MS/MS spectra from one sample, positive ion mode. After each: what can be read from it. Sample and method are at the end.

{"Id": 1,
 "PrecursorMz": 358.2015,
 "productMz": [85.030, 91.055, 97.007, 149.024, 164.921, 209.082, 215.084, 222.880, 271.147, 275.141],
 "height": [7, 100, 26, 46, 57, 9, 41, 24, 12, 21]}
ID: Tentative composition C21H28NO4+. A better scan would help confirm this. Elutes at 4.4 min. Energy setting: 27.5.

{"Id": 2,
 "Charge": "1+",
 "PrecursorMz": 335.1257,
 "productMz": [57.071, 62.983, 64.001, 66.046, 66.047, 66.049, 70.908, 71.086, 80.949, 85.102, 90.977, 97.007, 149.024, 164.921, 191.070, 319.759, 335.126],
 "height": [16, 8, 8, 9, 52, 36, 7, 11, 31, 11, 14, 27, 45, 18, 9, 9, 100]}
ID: Composition C19H20NaO4+; not identified further. This ion alone may not settle the call. Elutes at 4.4 min. Energy setting: 27.5.

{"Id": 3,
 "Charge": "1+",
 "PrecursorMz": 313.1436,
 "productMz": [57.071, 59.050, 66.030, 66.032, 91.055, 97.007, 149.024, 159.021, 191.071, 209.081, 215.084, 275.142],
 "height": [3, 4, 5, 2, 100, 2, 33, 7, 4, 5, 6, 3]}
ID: [M+H]+ of C19H20O4; probably Benzyl butyl phthalate, CCCCOC(=O)c1ccccc1C(=O)OCc1ccccc1 or a near isomer. Likely class: Benzene and substituted derivatives. Estimated probability 0.83. Elutes at 4.3 min. Energy setting: 27.5.
Candidates for C19H20O4 [M+H]+, with the chance of each: Benzyl butyl phthalate, CCCCOC(=O)c1ccccc1C(=O)OCc1ccccc1 83% | something else 17%
Peak assignments: m/z 59.050 C3H7O+ | m/z 91.055 C7H7+ | m/z 149.024 C8H5O3+ | m/z 191.071 C11H11O3+ | m/z 209.081 C11H13O4+

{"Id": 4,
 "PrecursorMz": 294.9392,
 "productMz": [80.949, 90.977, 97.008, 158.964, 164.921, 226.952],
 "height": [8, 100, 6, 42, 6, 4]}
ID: Likely inorganic or metal-containing ion. Estimated probability 0.80. Elutes at 4.3 min. Energy setting: 27.5.

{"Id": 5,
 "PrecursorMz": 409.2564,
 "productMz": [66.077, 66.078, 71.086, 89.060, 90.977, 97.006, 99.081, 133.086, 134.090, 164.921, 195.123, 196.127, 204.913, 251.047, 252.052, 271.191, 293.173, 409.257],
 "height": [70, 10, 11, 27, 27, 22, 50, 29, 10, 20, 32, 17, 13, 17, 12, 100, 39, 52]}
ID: Tentatively Tricaproin (C6:0), CCCCCC(=O)OCC(COC(=O)CCCCC)OC(=O)CCCCC (C21H38O6, [M+Na]+). Estimated probability 0.60. Elutes at 4.3 min. Energy setting: 27.5.
Candidates for C21H38O6 [M+Na]+, with the chance of each: Tricaproin (C6:0), CCCCCC(=O)OCC(COC(=O)CCCCC)OC(=O)CCCCC 60% | 2,3-bis(2-ethylbutanoyloxy)propyl 2-ethylbutanoate, CCC(CC)C(=O)OCC(COC(=O)C(CC)CC)OC(=O)C(CC)CC 6% | 2,3-bis(2-methylpentanoyloxy)propyl 2-methylpentanoate, CCCC(C)C(=O)OCC(COC(=O)C(C)CCC)OC(=O)C(C)CCC 6% | something else 28%
Peak assignments: m/z 71.086 C5H11+ | m/z 99.081 C6H11O+ | m/z 195.123 C8H19O5+ | m/z 271.191 C15H27O4+ | m/z 293.173 C15H26NaO4+ | m/z 409.257 C21H38NaO6+ (precursor)

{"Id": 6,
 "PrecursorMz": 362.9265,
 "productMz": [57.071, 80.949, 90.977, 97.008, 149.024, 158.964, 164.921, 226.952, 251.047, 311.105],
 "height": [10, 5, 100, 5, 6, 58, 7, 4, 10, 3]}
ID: Likely salt cluster ion: C5H5O10Na6+. Estimated probability 0.94. Elutes at 4.3 min. Energy setting: 27.5.

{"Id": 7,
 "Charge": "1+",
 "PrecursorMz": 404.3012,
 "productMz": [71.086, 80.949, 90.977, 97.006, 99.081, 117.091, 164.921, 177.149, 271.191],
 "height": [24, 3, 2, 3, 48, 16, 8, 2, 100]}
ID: Tentatively Tricaproin (C6:0), CCCCCC(=O)OCC(COC(=O)CCCCC)OC(=O)CCCCC (C21H38O6, [M+NH4]+). Estimated probability 0.62. Elutes at 4.3 min. Energy setting: 27.5.
Candidates for C21H38O6 [M+NH4]+, with the chance of each: Tricaproin (C6:0), CCCCCC(=O)OCC(COC(=O)CCCCC)OC(=O)CCCCC 62% | something else 38%
Peak assignments: m/z 71.086 C5H11+ | m/z 99.081 C6H11O+ | m/z 117.091 C6H13O2+ | m/z 271.191 C15H27O4+

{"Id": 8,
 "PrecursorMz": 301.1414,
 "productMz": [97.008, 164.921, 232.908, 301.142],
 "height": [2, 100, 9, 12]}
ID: Composition C16H22NaO4+; not identified further. This ion alone may not settle the call. Much of the strong signal is not assigned to this ion. The spectrum may be mixed. Elutes at 4.4 min. Energy setting: 27.5.

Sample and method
Organism or sample type: Homo sapiens
MS platform: Thermo Q Exactive Orbitrap
This injection: strain: TERT-hWA; treatment: adipogenic differentiation cocktail; material: Adipocyte spheroids; extract: ACN phase; method: ACN phase; reversed phase C18; positive mode; time: day 19
Data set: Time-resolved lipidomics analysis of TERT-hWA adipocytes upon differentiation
